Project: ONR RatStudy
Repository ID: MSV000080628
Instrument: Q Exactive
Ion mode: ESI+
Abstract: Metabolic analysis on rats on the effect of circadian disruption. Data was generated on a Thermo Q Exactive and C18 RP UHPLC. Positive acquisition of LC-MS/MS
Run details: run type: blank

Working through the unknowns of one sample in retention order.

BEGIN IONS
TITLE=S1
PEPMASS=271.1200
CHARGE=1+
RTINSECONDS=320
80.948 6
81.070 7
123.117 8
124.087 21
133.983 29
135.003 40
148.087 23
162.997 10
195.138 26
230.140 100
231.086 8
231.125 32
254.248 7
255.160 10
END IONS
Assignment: No formula scored well. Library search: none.

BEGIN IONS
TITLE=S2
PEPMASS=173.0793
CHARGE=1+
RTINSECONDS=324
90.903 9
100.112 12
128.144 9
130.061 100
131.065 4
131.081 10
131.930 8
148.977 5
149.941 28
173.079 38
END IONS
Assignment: No formula scored well. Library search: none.

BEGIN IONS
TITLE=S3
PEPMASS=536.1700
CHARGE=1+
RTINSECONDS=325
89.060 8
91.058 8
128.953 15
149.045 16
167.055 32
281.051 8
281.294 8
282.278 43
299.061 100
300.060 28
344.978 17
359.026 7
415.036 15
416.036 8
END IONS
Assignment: Reads as siloxane background ion.

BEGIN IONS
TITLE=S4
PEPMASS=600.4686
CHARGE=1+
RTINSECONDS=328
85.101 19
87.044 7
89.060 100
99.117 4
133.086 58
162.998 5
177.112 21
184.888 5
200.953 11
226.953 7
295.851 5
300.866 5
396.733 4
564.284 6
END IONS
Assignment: [M+NH4]+ of C30H62O10; probably Polidocanol, CCCCCCCCCCCCOCCOCCOCCOCCOCCOCCOCCOCCOCCO or a near isomer. Likely class: Organooxygen compounds.
Ranked candidates for C30H62O10 [M+NH4]+: 0.41 Polidocanol, CCCCCCCCCCCCOCCOCCOCCOCCOCCOCCOCCOCCOCCO | 0.59 none of these
Fragment ions: 85.101 = C6H13+ | 87.044 = C4H7O2+ | 89.060 = C4H9O2+ | 99.117 = C7H15+ | 133.086 = C6H13O3+ | 177.112 = C8H17O4+

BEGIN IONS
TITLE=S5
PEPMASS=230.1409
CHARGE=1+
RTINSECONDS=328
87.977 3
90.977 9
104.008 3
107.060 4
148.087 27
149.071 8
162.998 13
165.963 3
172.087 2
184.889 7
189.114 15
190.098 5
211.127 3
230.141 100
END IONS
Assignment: Best ion formula, uncertain: C12H16N5+.

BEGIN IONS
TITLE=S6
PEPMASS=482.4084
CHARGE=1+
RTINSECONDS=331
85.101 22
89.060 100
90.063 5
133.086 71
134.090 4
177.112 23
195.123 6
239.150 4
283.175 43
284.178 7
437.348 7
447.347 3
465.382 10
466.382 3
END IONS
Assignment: C25H56NO7+; most likely C25H52O7 as [M+NH4]+. No structure assigned.
Ranked candidates for C25H52O7 [M+NH4]+: 0.14 CCCCCCCCCCCCCOCCOCCOCCOCCOCCOCCO | 0.08 CCCCCCCCCCCC(C)OCCOCCOCCOCCOCCOCCO (in silico) | 0.78 none of these
Fragment ions: 85.101 = C6H13+ | 195.123 = C8H19O5+ | 283.175 = C12H27O7+ | 437.348 = C23H49O7+ loss of C2H7N | 465.382 = C25H53O7+ loss of NH3

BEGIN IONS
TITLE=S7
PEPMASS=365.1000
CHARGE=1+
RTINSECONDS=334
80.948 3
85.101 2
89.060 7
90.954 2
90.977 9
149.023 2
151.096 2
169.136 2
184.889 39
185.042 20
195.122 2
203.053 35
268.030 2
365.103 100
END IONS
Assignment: No formula scored well. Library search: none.

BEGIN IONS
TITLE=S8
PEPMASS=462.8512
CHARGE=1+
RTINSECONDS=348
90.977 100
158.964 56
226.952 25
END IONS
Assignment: Reads as salt cluster ion (C4H8O10Cl2Na6K+).

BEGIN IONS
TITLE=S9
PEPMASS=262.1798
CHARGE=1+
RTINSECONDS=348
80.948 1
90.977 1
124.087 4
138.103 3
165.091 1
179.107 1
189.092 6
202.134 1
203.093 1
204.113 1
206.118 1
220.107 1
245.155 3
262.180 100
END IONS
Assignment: Best ion formula, uncertain: C16H24NO2+. A better scan would help confirm this.
Fragment ions: 165.091 = C10H13O2+ loss of C6H11N | 179.107 = C11H15O2+ loss of C5H9N | 189.092 = C12H13O2+ loss of C4H11N | 202.134 = C14H18O+• | 206.118 = C12H16NO2+ loss of C4H8 | 245.155 = C16H21O2+ loss of NH3 | 262.180 = precursor

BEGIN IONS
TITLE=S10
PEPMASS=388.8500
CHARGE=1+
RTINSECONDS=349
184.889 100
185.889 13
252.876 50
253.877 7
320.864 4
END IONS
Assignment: Reads as inorganic or metal-containing ion.

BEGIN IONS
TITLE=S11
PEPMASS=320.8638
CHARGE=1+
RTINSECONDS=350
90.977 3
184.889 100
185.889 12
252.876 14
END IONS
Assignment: Reads as inorganic or metal-containing ion.

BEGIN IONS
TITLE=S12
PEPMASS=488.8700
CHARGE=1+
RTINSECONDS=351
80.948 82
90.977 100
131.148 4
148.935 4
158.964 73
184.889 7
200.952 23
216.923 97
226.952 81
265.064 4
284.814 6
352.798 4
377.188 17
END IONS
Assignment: Reads as inorganic or metal-containing ion.

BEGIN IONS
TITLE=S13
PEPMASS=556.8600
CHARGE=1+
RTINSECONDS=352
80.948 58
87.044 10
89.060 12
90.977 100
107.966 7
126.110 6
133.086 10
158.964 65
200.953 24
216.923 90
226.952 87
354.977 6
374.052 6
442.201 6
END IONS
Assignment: Reads as inorganic or metal-containing ion.

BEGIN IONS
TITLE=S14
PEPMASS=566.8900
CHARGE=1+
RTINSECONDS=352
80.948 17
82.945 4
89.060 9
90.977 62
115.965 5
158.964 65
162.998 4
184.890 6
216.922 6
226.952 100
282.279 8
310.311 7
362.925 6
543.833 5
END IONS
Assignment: Reads as inorganic or metal-containing ion.

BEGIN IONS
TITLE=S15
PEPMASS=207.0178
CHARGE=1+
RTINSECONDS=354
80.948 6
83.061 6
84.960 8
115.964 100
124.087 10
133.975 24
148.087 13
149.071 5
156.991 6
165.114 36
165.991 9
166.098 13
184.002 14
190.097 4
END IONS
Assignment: Reads as inorganic or metal-containing ion. A better scan would help confirm this.
